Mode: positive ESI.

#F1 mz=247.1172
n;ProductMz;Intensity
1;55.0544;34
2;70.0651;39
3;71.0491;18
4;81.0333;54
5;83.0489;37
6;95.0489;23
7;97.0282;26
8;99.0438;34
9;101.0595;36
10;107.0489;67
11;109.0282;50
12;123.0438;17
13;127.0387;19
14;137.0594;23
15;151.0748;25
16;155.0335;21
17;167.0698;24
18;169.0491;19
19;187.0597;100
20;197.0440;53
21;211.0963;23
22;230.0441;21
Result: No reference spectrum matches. Formula: undetermined. Mass differences fit 2 H2O to 211.0963, C6H10O4 to 101.0595. By mass alone: 127.0387 C6H7O3+, 101.0595 C5H9O2+, 99.0438 C5H7O2+, 97.0282 C5H5O2+, 95.0489 C6H7O+, 83.0489 C5H7O+, 81.0333 C5H5O+, 71.0491 C4H7O+, 70.0651 C4H8N+, 55.0544 C4H7+. Eluted at 0.8 min.

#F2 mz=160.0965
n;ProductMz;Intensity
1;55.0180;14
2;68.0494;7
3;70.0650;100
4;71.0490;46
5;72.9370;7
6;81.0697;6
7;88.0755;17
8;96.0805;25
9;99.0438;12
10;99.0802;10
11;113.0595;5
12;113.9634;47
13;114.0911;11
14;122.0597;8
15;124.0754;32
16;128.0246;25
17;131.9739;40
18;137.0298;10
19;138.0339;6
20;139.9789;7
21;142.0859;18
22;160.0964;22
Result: Ion C7H14NO3+, likely [M+H]+ of C7H13NO3; structure open. (p = 0.80). Eluted at 0.8 min.
Peaks:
- m/z 160.0964 C7H14NO3+ (precursor)
- m/z 142.0859 C7H12NO2+ (H2O lost)
- m/z 124.0754 C7H10NO+ (2 H2O lost)
- m/z 114.0911 C6H12NO+ (CH2O2 lost)
- m/z 113.0595 C6H9O2+ (CH5NO lost)
- m/z 99.0802 C6H11O+ (CH3NO2 lost)
- m/z 99.0438 C5H7O2+ (C2H7NO lost)
- m/z 96.0805 C6H10N+ (CH2O2 + H2O lost)
- m/z 88.0755 C4H10NO+ (C3H4O2 lost)
- m/z 81.0697 C6H9+ (CH5NO3 lost)
- m/z 71.0490 C4H7O+ (C3H7NO2 lost)
- m/z 70.0650 C4H8N+ (C3H6O3 lost)
- m/z 68.0494 C4H6N+ (C3H8O3 lost)
- m/z 55.0180 C3H3O+

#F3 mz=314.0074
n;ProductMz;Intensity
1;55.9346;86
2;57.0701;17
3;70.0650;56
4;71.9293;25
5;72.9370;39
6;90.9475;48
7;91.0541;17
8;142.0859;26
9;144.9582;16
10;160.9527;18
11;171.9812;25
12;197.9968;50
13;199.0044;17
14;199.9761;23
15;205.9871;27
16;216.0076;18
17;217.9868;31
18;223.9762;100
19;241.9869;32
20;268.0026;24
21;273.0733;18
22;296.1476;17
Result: Likely iron adduct ion: FeC11H14O7+. (p = 0.59). Eluted at 0.8 min.

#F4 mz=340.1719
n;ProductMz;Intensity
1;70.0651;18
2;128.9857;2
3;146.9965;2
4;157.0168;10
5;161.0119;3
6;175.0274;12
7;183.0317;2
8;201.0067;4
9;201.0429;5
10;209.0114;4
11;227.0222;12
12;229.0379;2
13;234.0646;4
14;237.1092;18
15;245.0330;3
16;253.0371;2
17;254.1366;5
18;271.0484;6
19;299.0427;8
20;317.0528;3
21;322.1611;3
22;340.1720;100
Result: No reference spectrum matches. Formula: undetermined. Mass differences fit H2O to 322.1611. By mass alone: 70.0651 C4H8N+. Eluted at 0.8 min.

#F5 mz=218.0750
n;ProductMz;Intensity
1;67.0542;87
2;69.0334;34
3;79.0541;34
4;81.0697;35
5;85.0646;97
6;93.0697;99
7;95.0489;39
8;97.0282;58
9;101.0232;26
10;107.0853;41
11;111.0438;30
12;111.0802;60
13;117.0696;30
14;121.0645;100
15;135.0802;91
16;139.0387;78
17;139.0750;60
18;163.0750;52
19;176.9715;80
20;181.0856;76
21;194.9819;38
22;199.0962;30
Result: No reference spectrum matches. Formula: undetermined. By mass alone: 117.0696 C9H9+, 79.0541 C6H7+. Eluted at 0.9 min.

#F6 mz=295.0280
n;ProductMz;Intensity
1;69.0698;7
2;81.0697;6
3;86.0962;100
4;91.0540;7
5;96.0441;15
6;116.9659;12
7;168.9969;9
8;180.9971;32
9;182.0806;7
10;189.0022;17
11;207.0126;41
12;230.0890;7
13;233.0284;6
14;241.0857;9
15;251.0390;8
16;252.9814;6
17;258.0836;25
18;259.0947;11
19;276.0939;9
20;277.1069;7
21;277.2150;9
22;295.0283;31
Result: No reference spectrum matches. Formula: undetermined. By mass alone: 91.0540 C7H7+, 86.0962 C5H12N+, 81.0697 C6H9+, 69.0698 C5H9+. Eluted at 1.0 min.

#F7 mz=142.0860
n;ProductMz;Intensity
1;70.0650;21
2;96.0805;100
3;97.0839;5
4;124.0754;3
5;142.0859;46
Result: Ion C7H12NO2+, likely [M+H]+ of C7H11NO2; structure open. (p = 0.81). Eluted at 1.1 min.
Peaks:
- m/z 142.0859 C7H12NO2+ (precursor)
- m/z 96.0805 C6H10N+ (CH2O2 lost)
- m/z 70.0650 C4H8N+ (C3H4O2 lost)

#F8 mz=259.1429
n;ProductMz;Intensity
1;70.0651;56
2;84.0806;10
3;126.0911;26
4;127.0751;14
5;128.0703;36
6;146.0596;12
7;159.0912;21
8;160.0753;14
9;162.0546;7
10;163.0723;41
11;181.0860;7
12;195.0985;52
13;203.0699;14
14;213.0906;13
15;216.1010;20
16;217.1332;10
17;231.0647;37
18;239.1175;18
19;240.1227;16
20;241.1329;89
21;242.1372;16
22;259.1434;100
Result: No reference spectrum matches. Formula: undetermined. Mass differences fit H2O to 241.1329, C2H2O to 217.1332. By mass alone: 159.0912 C10H11N2+, 128.0703 C6H10NO2+, 127.0751 C7H11O2+, 126.0911 C7H12NO+, 84.0806 C5H10N+, 70.0651 C4H8N+. Eluted at 1.1 min.

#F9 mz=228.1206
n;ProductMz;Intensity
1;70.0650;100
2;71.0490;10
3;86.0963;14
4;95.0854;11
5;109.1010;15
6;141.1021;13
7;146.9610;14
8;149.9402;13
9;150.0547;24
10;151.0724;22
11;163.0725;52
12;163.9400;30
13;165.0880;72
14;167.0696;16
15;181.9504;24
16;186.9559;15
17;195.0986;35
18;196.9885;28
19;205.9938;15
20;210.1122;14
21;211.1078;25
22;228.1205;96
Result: Ion formula probably C9H19NNaO4+. Another ion of the same compound would help confirm this. (p = 0.79). Eluted at 1.2 min.
Peaks:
- m/z 228.1205 C9H19NNaO4+ (precursor)
- m/z 165.0880 C8H14NaO2+ (CH5NO2 lost)
- m/z 151.0724 C7H12NaO2+ (C2H7NO2 lost)
- m/z 109.1010 C8H13+
- m/z 95.0854 C7H11+
- m/z 86.0963 C5H12N+
- m/z 71.0490 C4H7O+
- m/z 70.0650 C4H8N+

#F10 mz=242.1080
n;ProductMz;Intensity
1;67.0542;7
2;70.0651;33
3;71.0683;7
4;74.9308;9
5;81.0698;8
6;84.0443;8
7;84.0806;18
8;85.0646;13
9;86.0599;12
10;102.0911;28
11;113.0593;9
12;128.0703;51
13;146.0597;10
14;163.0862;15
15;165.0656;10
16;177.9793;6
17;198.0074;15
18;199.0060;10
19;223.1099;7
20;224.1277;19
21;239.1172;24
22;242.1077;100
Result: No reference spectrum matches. Formula: undetermined. Eluted at 1.2 min.

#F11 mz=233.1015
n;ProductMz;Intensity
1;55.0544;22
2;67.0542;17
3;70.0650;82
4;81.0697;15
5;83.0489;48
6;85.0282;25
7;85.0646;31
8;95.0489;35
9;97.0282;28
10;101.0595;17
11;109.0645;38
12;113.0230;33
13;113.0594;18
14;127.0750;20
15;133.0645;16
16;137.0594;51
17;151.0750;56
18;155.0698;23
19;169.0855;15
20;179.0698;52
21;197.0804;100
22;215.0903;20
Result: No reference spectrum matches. Formula: undetermined. Mass differences fit H2O to 215.0903, 2 H2O to 197.0804, 3 H2O to 179.0698, C5H8O4 to 101.0595. By mass alone: 155.0698 C8H11O3+, 127.0750 C7H11O2+, 113.0594 C6H9O2+, 113.0230 C5H5O3+, 109.0645 C7H9O+, 101.0595 C5H9O2+, 97.0282 C5H5O2+, 95.0489 C6H7O+, 85.0646 C5H9O+, 85.0282 C4H5O2+, 83.0489 C5H7O+, 81.0697 C6H9+, 70.0650 C4H8N+, 67.0542 C5H7+, 55.0544 C4H7+. Eluted at 1.3 min.

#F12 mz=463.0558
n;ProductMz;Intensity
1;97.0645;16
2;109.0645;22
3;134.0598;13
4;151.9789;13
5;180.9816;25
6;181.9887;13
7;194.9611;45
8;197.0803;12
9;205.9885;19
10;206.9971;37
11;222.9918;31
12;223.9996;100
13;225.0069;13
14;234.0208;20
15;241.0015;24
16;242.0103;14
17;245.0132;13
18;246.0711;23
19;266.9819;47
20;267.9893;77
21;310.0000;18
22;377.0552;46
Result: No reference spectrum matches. Formula: undetermined. Mass differences fit C3H2O3 to 377.0552. By mass alone: 109.0645 C7H9O+, 97.0645 C6H9O+. Eluted at 1.4 min.

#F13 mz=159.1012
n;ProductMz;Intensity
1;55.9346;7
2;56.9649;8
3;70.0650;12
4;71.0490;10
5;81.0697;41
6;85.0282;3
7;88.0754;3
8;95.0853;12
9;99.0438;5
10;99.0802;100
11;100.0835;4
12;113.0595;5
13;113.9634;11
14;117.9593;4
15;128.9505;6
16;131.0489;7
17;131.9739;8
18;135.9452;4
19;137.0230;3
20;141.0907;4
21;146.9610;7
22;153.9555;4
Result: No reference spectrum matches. Formula: undetermined. Mass differences fit C2H4O2 to 99.0802, CH2O2 + H2O to 95.0853. By mass alone: 99.0802 C6H11O+, 95.0853 C7H11+, 81.0697 C6H9+, 71.0490 C4H7O+. Eluted at 1.4 min.

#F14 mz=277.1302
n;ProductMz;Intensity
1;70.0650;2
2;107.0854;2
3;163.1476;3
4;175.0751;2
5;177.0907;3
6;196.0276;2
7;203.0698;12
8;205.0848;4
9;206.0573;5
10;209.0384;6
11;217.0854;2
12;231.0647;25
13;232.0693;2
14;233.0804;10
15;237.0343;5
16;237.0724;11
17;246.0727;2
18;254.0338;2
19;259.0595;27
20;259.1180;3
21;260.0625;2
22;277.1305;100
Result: Reads as metal adduct ion. (p = 0.63). Eluted at 1.5 min.

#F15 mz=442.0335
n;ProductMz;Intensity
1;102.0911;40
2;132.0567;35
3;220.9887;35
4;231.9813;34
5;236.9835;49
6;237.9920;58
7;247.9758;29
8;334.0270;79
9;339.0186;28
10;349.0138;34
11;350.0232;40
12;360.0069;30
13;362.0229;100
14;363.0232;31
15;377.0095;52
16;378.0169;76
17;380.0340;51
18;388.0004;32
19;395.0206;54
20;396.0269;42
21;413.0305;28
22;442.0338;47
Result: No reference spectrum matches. Formula candidates: C19H12N3O8S+ 0.22. Mass differences fit CH2O2 + H2O to 378.0169. By mass alone: 102.0911 C5H12NO+. Eluted at 1.5 min.

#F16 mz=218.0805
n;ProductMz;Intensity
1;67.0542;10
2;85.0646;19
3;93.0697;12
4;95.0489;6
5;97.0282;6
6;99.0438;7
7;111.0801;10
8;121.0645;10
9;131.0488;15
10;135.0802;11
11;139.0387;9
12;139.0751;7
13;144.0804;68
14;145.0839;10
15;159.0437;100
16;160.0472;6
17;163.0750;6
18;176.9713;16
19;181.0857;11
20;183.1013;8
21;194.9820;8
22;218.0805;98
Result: Ion formula probably C12H12NO3+. (p = 0.81). Eluted at 1.5 min.
Peaks:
- m/z 218.0805 C12H12NO3+ (precursor)
- m/z 163.0750 C10H11O2+ (C2HNO lost)
- m/z 159.0437 C10H7O2+ (C2H5NO lost)
- m/z 144.0804 C10H10N+ (C2H2O3 lost)
- m/z 139.0387 C7H7O3+ (C5H5N lost)
- m/z 135.0802 C9H11O+ (C3HNO2 lost)
- m/z 131.0488 C9H7O+ (C3H5NO2 lost)
- m/z 121.0645 C8H9O+ (C4H3NO2 lost)
- m/z 99.0438 C5H7O2+
- m/z 97.0282 C5H5O2+
- m/z 95.0489 C6H7O+
- m/z 93.0697 C7H9+
- m/z 67.0542 C5H7+

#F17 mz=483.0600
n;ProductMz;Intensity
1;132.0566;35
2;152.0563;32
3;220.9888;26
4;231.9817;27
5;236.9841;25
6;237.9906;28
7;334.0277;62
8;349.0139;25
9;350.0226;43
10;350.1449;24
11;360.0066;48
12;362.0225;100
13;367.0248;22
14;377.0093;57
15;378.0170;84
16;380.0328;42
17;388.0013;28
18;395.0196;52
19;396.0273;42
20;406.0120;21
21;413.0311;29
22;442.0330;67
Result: Likely iron adduct ion: FeC16H27O11S+. (p = 0.77). Eluted at 1.6 min.

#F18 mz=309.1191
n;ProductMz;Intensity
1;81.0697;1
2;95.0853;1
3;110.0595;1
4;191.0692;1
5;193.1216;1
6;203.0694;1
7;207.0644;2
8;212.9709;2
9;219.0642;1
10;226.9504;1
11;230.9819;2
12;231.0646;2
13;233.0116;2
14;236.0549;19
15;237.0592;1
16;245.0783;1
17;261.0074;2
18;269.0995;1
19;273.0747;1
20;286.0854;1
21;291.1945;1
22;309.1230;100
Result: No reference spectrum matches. Formula: undetermined. By mass alone: 110.0595 C6H8NO+, 81.0697 C6H9+. Eluted at 1.6 min.

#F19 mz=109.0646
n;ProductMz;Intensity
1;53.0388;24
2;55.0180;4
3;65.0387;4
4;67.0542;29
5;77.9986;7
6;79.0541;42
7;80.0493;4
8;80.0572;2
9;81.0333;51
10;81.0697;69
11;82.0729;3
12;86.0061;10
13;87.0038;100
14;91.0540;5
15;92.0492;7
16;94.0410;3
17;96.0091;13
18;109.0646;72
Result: Ion C7H9O+, likely [M+H]+ of C7H8O; structure open. (p = 0.95). Eluted at 1.6 min.
Peaks:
- m/z 109.0646 C7H9O+ (precursor)
- m/z 91.0540 C7H7+ (H2O lost)
- m/z 81.0697 C6H9+ (CO lost)
- m/z 81.0333 C5H5O+ (C2H4 lost)
- m/z 79.0541 C6H7+ (CH2O lost)
- m/z 67.0542 C5H7+ (C2H2O lost)
- m/z 53.0388 C4H5+ (C3H4O lost)
Possible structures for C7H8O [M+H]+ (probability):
- 2-Allylfuran, C=CCc1ccco1, p=0.06
- 3-prop-2-enylfuran, C=CCc1ccoc1, p=0.04
- other, p=0.90

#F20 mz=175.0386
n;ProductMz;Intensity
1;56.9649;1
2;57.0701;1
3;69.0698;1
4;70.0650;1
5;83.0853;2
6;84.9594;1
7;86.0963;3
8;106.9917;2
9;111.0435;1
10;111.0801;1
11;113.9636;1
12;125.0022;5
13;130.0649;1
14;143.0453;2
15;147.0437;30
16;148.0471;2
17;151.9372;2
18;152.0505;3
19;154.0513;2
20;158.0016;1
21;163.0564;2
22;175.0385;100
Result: Ion formula probably C10H7O3+. (p = 0.60). Eluted at 1.8 min.
Peaks:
- m/z 175.0385 C10H7O3+ (precursor)
- m/z 147.0437 C9H7O2+ (CO lost)
Possible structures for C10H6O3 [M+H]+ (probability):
- 4-oxochromene-6-carbaldehyde, O=Cc1ccc2occc(=O)c2c1, p=0.21
- O=Cc1coc2ccccc2c1=O, p=0.04
- 5-Hydroxy-1,4-naphthoquinone, O=C1C=CC(=O)c2c(O)cccc21, p=0.04
- 4-oxochromene-8-carbaldehyde, O=Cc1cccc2c(=O)ccoc12, p=0.03
- other, p=0.68

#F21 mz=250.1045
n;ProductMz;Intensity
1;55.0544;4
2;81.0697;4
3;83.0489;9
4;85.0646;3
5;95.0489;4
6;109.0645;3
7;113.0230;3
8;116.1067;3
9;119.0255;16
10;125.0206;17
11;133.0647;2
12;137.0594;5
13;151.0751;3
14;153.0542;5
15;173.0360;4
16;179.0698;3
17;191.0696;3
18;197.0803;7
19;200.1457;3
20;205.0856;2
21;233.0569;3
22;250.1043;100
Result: Ion formula probably C11H17NNaO4+. (p = 0.57). Eluted at 1.9 min.
Peaks:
- m/z 250.1043 C11H17NNaO4+ (precursor)
- m/z 197.0803 C10H13O4+ (CH4NNa lost)
- m/z 191.0696 C11H11O3+ (H6NNaO lost)
- m/z 179.0698 C10H11O3+ (CH6NNaO lost)
- m/z 153.0542 C8H9O3+ (C3H8NNaO lost)
- m/z 151.0751 C9H11O2+ (C2H6NNaO2 lost)
- m/z 137.0594 C8H9O2+
- m/z 133.0647 C9H9O+
- m/z 125.0206 C4H6NaO3+
- m/z 116.1067 C6H14NO+
- m/z 113.0230 C5H5O3+
- m/z 109.0645 C7H9O+
- m/z 95.0489 C6H7O+
- m/z 85.0646 C5H9O+
- m/z 83.0489 C5H7O+
- m/z 81.0697 C6H9+
- m/z 55.0544 C4H7+

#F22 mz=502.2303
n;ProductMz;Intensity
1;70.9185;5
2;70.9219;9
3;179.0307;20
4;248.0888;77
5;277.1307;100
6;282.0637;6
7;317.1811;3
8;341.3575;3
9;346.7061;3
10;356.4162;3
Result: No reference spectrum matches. Formula candidates: C27H33N3NaO5+ 0.10. Eluted at 2.0 min.

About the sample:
Source given for the study: Alternaria
Mass spectrometer: Q Exactive
Extract: ethyl acetate
Method: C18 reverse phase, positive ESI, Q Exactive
Time: 3 weeks
Material: fungal culture extract
Study: Chemical and Genetic Fungal Diversity
Keywords: LCMS, ALTERNARIA
